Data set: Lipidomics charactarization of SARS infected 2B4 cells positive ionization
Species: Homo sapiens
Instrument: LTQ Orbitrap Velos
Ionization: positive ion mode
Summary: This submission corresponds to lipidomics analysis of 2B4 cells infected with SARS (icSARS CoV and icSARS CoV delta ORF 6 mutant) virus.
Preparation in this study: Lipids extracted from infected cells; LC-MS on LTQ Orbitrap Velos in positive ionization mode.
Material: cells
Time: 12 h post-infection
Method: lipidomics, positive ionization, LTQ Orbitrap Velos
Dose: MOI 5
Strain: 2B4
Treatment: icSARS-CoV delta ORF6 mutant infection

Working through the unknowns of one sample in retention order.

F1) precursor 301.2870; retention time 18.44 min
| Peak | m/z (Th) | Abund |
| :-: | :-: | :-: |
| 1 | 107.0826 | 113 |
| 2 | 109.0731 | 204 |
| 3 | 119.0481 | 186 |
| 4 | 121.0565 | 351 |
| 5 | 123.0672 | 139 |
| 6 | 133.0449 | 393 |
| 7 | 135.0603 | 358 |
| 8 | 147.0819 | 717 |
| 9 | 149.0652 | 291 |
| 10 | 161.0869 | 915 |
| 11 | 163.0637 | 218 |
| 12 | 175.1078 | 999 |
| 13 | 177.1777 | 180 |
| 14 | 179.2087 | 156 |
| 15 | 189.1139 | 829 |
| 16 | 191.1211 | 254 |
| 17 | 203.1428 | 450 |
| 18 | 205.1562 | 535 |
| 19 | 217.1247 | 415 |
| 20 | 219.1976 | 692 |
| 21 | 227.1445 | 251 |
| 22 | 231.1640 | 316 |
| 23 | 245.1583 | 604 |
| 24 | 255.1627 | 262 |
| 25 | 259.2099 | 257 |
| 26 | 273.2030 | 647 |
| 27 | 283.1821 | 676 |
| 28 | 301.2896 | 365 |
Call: Ion formula C22H37+; adduct and structure open. This scan alone may not settle the call. Some main peaks are unassigned, so the spectrum may be mixed.

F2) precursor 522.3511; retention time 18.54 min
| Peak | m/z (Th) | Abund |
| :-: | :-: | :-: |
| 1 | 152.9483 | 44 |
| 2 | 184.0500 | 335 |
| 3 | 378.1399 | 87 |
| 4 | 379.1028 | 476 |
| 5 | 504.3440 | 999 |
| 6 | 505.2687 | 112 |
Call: Ion formula probably C26H53NO7P+.

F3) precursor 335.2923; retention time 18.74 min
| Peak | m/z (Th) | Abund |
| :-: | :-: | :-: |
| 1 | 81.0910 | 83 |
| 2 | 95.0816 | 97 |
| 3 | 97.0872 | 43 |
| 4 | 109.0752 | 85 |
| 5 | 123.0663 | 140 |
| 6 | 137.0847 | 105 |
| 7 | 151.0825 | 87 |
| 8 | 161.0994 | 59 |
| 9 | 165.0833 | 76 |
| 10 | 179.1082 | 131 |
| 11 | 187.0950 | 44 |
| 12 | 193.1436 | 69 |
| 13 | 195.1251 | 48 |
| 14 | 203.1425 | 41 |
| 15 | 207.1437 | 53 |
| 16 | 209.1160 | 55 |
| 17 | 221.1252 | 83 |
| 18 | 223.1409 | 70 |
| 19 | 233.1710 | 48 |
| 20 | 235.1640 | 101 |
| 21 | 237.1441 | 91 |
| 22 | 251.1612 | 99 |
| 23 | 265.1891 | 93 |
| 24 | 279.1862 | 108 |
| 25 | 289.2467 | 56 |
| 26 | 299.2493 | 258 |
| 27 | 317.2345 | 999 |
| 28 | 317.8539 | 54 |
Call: Ion formula C22H39O2+; adduct and structure open. This scan alone may not settle the call. Some main peaks are unassigned, so the spectrum may be mixed.

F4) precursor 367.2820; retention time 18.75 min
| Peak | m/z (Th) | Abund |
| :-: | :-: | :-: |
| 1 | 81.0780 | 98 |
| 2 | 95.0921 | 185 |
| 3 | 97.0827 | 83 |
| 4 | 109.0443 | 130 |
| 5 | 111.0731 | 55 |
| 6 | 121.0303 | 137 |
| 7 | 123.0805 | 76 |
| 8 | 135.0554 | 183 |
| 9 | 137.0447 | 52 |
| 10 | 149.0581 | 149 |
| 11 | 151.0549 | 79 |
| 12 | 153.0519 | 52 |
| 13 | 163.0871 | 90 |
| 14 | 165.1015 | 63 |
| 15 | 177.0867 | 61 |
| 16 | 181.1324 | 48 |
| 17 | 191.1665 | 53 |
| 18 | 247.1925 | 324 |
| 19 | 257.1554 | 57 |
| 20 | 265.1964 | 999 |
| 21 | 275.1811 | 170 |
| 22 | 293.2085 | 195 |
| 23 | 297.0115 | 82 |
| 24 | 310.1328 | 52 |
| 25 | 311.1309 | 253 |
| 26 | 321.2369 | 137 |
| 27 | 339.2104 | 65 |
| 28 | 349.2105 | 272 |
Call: Ion formula probably C22H39O4+.

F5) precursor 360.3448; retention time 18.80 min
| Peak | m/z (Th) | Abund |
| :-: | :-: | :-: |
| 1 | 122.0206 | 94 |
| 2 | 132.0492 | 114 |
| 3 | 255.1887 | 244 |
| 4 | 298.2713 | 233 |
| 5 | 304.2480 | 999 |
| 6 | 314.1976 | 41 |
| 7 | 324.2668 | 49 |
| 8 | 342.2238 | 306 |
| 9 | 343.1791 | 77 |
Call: Ion formula probably C21H46NO3+.

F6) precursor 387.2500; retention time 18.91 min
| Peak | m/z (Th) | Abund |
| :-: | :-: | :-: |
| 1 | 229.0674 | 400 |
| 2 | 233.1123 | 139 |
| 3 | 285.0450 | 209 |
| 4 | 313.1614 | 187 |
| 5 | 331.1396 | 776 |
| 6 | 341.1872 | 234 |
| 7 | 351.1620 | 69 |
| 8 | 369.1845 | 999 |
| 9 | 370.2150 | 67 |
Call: Ion formula probably C24H35O4+. This scan alone may not settle the call. Some main peaks are unassigned, so the spectrum may be mixed.

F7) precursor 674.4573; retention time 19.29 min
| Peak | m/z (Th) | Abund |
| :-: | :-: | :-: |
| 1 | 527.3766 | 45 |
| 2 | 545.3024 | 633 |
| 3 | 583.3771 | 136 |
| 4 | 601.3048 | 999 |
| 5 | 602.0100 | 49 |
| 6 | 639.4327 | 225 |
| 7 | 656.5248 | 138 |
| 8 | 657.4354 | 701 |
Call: Ion formula probably C39H64NO8+. This scan alone may not settle the call. Some main peaks are unassigned, so the spectrum may be mixed.

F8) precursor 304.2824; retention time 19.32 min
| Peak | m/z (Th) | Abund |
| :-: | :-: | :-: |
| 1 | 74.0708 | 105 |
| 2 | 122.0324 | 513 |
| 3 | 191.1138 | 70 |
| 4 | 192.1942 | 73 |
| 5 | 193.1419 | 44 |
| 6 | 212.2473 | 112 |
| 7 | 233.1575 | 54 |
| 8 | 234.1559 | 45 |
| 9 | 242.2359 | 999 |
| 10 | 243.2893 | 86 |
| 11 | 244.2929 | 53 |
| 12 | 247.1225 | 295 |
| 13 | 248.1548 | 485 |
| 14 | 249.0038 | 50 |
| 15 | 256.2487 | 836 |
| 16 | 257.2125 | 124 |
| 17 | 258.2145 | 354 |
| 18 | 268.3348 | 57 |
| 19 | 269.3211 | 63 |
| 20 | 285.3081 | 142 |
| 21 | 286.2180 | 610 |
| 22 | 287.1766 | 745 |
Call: Ion formula C17H38NO3+; adduct and structure open. This scan alone may not settle the call. Some main peaks are unassigned, so the spectrum may be mixed.

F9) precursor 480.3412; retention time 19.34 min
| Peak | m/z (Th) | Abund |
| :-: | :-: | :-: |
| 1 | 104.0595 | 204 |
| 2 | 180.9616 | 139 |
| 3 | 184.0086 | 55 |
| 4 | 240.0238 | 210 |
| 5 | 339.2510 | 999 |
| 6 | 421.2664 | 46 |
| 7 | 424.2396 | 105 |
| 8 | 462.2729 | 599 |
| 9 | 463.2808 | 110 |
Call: Ion formula C24H51NO6P+; adduct and structure open. This scan alone may not settle the call.

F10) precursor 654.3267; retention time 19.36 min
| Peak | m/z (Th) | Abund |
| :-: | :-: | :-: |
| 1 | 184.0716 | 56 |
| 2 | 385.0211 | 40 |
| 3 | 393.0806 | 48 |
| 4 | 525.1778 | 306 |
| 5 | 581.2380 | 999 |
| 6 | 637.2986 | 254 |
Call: Ion formula probably C33H54NO8P2+. (p = 0.58).
Chance of each structure for C33H50O8P2 [M+NH4]+: CC(C)(C)c1ccc(OP2(=O)OCC3(CO2)COP(=O)(Oc2ccc(C(C)(C)C)cc2C(C)(C)C)OC3)c(C(C)(C)C)c1, p=0.33; not listed, p=0.67

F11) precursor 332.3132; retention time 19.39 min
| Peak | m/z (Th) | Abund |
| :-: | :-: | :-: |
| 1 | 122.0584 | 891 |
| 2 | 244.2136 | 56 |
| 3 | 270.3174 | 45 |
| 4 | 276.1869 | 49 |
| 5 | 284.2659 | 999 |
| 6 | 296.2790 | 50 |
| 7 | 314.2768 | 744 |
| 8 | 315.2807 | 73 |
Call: Ion formula probably C19H42NO3+. This scan alone may not settle the call.

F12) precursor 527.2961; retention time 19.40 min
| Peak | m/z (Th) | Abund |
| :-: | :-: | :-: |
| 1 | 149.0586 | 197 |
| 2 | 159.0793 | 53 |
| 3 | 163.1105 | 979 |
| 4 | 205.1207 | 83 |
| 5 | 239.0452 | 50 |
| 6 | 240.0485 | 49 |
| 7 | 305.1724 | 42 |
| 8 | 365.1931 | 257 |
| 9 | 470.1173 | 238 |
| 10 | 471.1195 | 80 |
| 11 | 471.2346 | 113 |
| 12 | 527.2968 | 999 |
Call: Mass differences fit C4H8 to 471.2346. Ion C31H43O7+, likely [M+H]+ of C31H42O7; structure open. (p = 0.84).
Chance of each structure: CC(C)(C)c1cc(CCC(=O)OCC2(COC(=O)CCc3ccc(O)c(C(C)(C)C)c3)COC2)ccc1O as [M+H]+ (in silico), p=0.17; CC(C)(C)c1cc(CCC(=O)OCC(CO)(CO)COC(=O)CCc2ccc(O)c(C(C)(C)C)c2)ccc1O as [M+H-H2O]+, p=0.10; not listed, p=0.73

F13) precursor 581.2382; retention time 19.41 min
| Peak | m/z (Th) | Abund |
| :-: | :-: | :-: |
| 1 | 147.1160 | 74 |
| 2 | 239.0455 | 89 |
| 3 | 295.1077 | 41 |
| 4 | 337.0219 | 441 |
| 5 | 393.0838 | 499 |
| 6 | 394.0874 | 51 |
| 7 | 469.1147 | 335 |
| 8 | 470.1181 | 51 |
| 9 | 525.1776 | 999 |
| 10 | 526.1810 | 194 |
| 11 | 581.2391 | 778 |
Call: Mass differences fit C4H8 to 525.1776. Fragments with one fitting formula: 147.1160 C11H15+. Formula candidates: C23H42NaO15+ (88% of fragment height). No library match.

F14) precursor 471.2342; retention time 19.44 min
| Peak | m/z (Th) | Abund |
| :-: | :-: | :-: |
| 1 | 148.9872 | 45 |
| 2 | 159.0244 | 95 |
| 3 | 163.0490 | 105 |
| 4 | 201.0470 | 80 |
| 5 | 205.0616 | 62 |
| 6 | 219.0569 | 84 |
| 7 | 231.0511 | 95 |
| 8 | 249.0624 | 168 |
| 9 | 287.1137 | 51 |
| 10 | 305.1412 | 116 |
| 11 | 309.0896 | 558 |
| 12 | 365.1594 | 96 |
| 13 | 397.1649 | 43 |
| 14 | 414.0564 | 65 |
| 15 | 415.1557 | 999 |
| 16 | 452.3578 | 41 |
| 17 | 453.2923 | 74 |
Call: Ion formula C27H35O7+; adduct and structure open. This scan alone may not settle the call. Some main peaks are unassigned, so the spectrum may be mixed.

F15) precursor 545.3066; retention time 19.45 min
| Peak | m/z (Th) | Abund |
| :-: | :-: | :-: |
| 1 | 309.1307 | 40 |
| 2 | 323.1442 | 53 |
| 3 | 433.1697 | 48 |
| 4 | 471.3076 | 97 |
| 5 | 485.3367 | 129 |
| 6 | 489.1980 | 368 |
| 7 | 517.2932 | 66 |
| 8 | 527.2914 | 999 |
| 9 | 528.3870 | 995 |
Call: Ion formula probably C31H45O8+. This ion alone may not settle the call. Some main peaks are unassigned, so the spectrum may be mixed.

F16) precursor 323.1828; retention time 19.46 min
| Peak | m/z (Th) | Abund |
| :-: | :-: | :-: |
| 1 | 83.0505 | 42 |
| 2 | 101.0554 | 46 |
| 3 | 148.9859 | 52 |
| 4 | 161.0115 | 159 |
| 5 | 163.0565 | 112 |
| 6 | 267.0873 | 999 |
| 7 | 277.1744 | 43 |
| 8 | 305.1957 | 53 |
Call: Ion formula probably C18H27O5+. This scan alone may not settle the call. Some main peaks are unassigned, so the spectrum may be mixed.

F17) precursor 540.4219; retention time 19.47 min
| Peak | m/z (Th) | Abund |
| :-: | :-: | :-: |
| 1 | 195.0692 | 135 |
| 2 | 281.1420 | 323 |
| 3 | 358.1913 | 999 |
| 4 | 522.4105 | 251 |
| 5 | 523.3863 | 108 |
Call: Mass differences fit H2O to 522.4105. Ion formula probably C31H58NO6+. This scan alone may not settle the call.

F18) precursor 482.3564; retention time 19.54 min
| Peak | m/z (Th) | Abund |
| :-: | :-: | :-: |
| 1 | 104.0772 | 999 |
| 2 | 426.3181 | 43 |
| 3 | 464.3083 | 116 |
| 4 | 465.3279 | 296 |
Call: Ion formula C24H53NO6P+; adduct and structure open. This scan alone may not settle the call. Some main peaks are unassigned, so the spectrum may be mixed.

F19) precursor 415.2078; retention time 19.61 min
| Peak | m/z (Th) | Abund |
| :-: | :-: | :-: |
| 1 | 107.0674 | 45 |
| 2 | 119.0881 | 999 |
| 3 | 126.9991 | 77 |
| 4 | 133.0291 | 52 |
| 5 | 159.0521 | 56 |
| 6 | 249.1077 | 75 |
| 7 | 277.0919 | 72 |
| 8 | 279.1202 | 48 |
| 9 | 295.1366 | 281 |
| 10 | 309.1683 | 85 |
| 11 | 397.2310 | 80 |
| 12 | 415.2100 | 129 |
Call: Ion formula probably C24H31O6+. This scan alone may not settle the call. Some main peaks are unassigned, so the spectrum may be mixed.
